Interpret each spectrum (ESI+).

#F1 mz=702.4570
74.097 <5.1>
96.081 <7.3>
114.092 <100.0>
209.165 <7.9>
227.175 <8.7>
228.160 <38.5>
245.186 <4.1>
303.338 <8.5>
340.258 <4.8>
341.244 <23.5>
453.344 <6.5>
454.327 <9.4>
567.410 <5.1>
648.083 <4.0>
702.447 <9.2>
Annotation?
By mass alone: 114.092 C6H12NO+, 96.081 C6H10N+. No confident formula. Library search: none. Retention time: 5.9 min.

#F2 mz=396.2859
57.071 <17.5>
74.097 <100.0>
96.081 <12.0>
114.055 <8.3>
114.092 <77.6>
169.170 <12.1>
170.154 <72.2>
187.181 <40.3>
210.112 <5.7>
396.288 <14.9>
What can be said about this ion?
C21H38N3O4+; most likely C21H37N3O4 as [M+H]+. No structure assigned. (p = 0.80). Retention time: 5.9 min.
Peaks: 57.071 = C4H9+; 74.097 = C4H12N+; 96.081 = C6H10N+; 114.055 = C5H8NO2+; 114.092 = C6H12NO+; 169.170 = C10H21N2+; 170.154 = C10H20NO+; 187.181 = C10H23N2O+; 210.112 = C11H16NO3+ (loss of C10H22N2O); 396.288 = precursor

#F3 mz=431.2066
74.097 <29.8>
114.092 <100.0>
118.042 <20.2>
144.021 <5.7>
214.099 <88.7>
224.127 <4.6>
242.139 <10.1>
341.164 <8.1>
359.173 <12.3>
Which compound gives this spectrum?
By mass alone: 114.092 C6H12NO+, 74.097 C4H12N+. No confident formula. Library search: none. Retention time: 6.2 min.

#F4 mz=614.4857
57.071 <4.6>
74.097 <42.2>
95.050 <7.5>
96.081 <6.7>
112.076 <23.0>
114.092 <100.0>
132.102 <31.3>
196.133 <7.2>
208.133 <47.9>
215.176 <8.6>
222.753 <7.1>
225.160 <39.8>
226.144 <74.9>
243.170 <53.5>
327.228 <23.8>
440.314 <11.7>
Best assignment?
By mass alone: 132.102 C6H14NO2+, 114.092 C6H12NO+, 112.076 C6H10NO+, 96.081 C6H10N+, 95.050 C6H7O+, 74.097 C4H12N+. No confident formula. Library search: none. Retention time: 6.0 min.

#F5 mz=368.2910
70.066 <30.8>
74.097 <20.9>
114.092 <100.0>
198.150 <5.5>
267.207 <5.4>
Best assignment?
Candidate ion formulas, none certain: C20H38N3O3+ 0.85. The first would be C20H37N3O3 as [M+H]+. Under C20H38N3O3+: peaks explained: 267.207 C15H27N2O2+, 198.150 C11H20NO2+, 114.092 C6H12NO+, 74.097 C4H12N+, 70.066 C4H8N+. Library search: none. Retention time: 6.2 min.

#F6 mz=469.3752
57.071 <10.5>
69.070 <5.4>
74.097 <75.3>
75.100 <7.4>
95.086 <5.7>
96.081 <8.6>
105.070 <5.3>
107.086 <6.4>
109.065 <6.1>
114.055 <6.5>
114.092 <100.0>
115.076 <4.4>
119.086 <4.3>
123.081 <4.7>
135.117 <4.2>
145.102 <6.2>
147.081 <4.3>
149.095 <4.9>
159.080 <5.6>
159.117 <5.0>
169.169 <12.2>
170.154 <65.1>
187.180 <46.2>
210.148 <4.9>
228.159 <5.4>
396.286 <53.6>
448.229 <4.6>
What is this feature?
By mass alone: 170.154 C10H20NO+, 159.117 C12H15+, 145.102 C11H13+, 114.092 C6H12NO+, 114.055 C5H8NO2+, 109.065 C7H9O+, 107.086 C8H11+, 105.070 C8H9+, 96.081 C6H10N+, 95.086 C7H11+, 74.097 C4H12N+, 69.070 C5H9+, 57.071 C4H9+. Candidate ion formulas, none certain: C25H49N4O4+ 0.27. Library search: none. Retention time: 5.9 min.

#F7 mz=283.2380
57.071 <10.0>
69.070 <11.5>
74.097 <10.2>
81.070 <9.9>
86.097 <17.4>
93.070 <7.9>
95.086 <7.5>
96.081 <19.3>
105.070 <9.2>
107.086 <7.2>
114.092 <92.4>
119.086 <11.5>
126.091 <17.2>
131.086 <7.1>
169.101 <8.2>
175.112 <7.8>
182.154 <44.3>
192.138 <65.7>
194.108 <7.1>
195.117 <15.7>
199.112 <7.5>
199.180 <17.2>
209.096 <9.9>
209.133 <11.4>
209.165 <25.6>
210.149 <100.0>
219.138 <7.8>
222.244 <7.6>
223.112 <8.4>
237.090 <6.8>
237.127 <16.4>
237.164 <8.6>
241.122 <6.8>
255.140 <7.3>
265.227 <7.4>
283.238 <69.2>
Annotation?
Best ion formula, uncertain: C16H31N2O2+. (p = 0.72). Retention time: 6.2 min.
Peaks: 57.071 = C4H9+; 69.070 = C5H9+; 74.097 = C4H12N+; 81.070 = C6H9+; 86.097 = C5H12N+ (loss of C11H19NO2); 93.070 = C7H9+ (loss of C9H22N2O2); 95.086 = C7H11+ (loss of C9H20N2O2); 96.081 = C6H10N+ (loss of C10H21NO2); 105.070 = C8H9+ (loss of C8H22N2O2); 107.086 = C8H11+ (loss of C8H20N2O2); 114.092 = C6H12NO+ (loss of C10H19NO); 119.086 = C9H11+ (loss of C7H20N2O2); 126.091 = C7H12NO+ (loss of C9H19NO); 131.086 = C10H11+ (loss of C6H20N2O2); 182.154 = C11H20NO+ (loss of C5H11NO); 199.180 = C11H23N2O+ (loss of C5H8O); 209.165 = C12H21N2O+ (loss of C4H10O); 210.149 = C12H20NO2+ (loss of C4H11N); 283.238 = precursor

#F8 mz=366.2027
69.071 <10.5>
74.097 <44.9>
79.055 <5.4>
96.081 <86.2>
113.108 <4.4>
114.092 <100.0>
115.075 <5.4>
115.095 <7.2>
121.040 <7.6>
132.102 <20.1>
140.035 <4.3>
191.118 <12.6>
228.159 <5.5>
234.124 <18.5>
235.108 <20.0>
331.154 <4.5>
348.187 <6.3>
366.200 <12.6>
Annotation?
Candidate ion formulas, none certain: C18H28N3O5+ 0.55. The first would be C18H27N3O5 as [M+H]+. Under C18H28N3O5+: fragment formulas: 235.108 C12H15N2O3+, 234.124 C12H16N3O2+, 191.118 C11H15N2O+, 140.035 C6H6NO3+, 132.102 C6H14NO2+, 121.040 C6H5N2O+, 115.075 C6H11O2+, 114.092 C6H12NO+, 113.108 C6H13N2+, 96.081 C6H10N+, 79.055 C6H7+, 74.097 C4H12N+, 69.071 C5H9+. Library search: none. Retention time: 5.8 min.

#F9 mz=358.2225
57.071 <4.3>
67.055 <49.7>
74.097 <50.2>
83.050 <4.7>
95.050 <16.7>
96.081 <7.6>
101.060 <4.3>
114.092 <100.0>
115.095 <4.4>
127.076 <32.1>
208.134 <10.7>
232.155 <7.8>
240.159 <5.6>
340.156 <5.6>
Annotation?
C18H32NO6+; most likely C18H31NO6 as [M+H]+. No structure assigned. (p = 0.86). Retention time: 5.9 min.
Peaks: 57.071 = C4H9+; 67.055 = C5H7+; 74.097 = C4H12N+; 83.050 = C5H7O+; 95.050 = C6H7O+; 96.081 = C6H10N+; 101.060 = C5H9O2+; 114.092 = C6H12NO+; 127.076 = C7H11O2+; 208.134 = C12H18NO2+ (loss of C6H14O4); 232.155 = C11H22NO4+ (loss of C7H10O2); 240.159 = C13H22NO3+ (loss of C5H10O3)

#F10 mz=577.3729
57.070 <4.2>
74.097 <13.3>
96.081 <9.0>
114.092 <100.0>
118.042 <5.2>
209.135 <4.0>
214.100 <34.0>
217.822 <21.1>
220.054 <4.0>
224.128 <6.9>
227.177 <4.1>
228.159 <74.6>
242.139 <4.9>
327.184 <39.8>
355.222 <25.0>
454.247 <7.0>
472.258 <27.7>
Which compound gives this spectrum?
By mass alone: 114.092 C6H12NO+, 96.081 C6H10N+, 74.097 C4H12N+. No confident formula. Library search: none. Retention time: 6.0 min.

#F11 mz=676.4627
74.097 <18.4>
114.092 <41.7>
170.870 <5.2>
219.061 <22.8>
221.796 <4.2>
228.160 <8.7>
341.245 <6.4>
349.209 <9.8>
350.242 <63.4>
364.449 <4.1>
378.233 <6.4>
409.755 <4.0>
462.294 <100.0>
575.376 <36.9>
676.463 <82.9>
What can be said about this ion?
By mass alone: 114.092 C6H12NO+, 74.097 C4H12N+. No confident formula. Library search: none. Retention time: 6.2 min.

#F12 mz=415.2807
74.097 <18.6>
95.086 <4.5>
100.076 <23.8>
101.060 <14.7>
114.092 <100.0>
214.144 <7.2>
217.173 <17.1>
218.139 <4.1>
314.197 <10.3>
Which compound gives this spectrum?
Best ion formula, uncertain: C21H39N2O6+. (p = 0.56). Retention time: 5.9 min.
Peaks: 74.097 = C4H12N+; 95.086 = C7H11+; 100.076 = C5H10NO+; 101.060 = C5H9O2+; 114.092 = C6H12NO+; 214.144 = C11H20NO3+; 218.139 = C10H20NO4+ (loss of C11H19NO2); 314.197 = C16H28NO5+ (loss of C5H11NO)

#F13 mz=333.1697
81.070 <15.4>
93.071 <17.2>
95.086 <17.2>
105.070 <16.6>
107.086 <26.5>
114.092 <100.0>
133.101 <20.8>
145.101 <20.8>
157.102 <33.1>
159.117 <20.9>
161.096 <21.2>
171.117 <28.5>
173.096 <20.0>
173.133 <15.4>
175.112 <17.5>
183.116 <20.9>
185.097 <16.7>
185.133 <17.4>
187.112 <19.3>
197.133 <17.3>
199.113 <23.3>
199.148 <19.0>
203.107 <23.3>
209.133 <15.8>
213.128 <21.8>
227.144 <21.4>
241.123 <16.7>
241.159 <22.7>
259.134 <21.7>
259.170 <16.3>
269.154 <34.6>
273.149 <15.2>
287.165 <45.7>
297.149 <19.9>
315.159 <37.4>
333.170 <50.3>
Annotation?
C19H25O5+; most likely C19H24O5 as [M+H]+. No structure assigned. (p = 0.76). Retention time: 6.1 min.
Peaks: 81.070 = C6H9+; 93.071 = C7H9+; 95.086 = C7H11+; 105.070 = C8H9+; 107.086 = C8H11+; 133.101 = C10H13+; 145.101 = C11H13+ (loss of C8H12O5); 157.102 = C12H13+ (loss of C7H12O5); 159.117 = C12H15+ (loss of C7H10O5); 161.096 = C11H13O+ (loss of C8H12O4); 171.117 = C13H15+ (loss of C6H10O5); 173.096 = C12H13O+ (loss of C7H12O4); 173.133 = C13H17+ (loss of C6H8O5); 175.112 = C12H15O+ (loss of C7H10O4); 183.116 = C14H15+ (loss of C5H10O5); 185.097 = C13H13O+ (loss of C6H12O4); 185.133 = C14H17+ (loss of C5H8O5); 187.112 = C13H15O+ (loss of C6H10O4); 197.133 = C15H17+ (loss of C4H8O5); 199.113 = C14H15O+ (loss of C5H10O4); 199.148 = C15H19+ (loss of C4H6O5); 203.107 = C13H15O2+ (loss of C6H10O3); 209.133 = C16H17+ (loss of C3H8O5); 213.128 = C15H17O+ (loss of C4H8O4); 227.144 = C16H19O+ (loss of C3H6O4); 241.123 = C16H17O2+ (loss of C3H8O3); 241.159 = C17H21O+ (loss of C2H4O4); 259.134 = C16H19O3+ (loss of C3H6O2); 259.170 = C17H23O2+ (loss of C2H2O3); 269.154 = C18H21O2+ (loss of CH2O2 + H2O); 273.149 = C17H21O3+ (loss of C2H4O2); 287.165 = C18H23O3+ (loss of CH2O2); 297.149 = C19H21O3+ (loss of 2 H2O); 315.159 = C19H23O4+ (loss of H2O); 333.170 = precursor

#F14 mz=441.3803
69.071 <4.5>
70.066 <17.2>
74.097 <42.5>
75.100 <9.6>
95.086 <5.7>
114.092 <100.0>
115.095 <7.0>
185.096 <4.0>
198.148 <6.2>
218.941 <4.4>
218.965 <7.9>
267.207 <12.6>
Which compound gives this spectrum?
By mass alone: 114.092 C6H12NO+, 95.086 C7H11+, 74.097 C4H12N+. Candidate ion formulas, none certain: C24H49N4O3+ 0.26. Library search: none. Retention time: 6.2 min.

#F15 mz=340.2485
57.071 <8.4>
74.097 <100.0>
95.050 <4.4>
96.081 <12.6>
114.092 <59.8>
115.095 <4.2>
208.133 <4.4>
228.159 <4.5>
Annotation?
Best ion formula, uncertain: C19H34NO4+. (p = 0.79). Retention time: 6.0 min.
Peaks: 57.071 = C4H9+; 74.097 = C4H12N+; 95.050 = C6H7O+; 96.081 = C6H10N+; 114.092 = C6H12NO+; 208.133 = C12H18NO2+ (loss of C7H16O2)

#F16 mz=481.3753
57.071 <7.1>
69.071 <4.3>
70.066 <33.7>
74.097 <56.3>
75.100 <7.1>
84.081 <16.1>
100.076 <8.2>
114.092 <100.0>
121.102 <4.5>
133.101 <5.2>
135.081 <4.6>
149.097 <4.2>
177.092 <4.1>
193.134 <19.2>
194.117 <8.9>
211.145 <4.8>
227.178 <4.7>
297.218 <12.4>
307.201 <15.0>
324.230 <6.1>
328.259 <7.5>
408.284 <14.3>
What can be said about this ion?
By mass alone: 133.101 C10H13+, 114.092 C6H12NO+, 100.076 C5H10NO+, 84.081 C5H10N+, 74.097 C4H12N+, 70.066 C4H8N+, 57.071 C4H9+. Candidate ion formulas, none certain: C26H49N4O4+ 0.20. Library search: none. Retention time: 6.2 min.

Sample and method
Source given for the study: environmental samples
MS platform: Q Exactive
Study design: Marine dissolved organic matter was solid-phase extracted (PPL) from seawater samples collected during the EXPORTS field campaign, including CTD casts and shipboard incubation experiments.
Setting: shipboard incubation experiment
Method: LC-MS/MS positive mode, Q Exactive
Material: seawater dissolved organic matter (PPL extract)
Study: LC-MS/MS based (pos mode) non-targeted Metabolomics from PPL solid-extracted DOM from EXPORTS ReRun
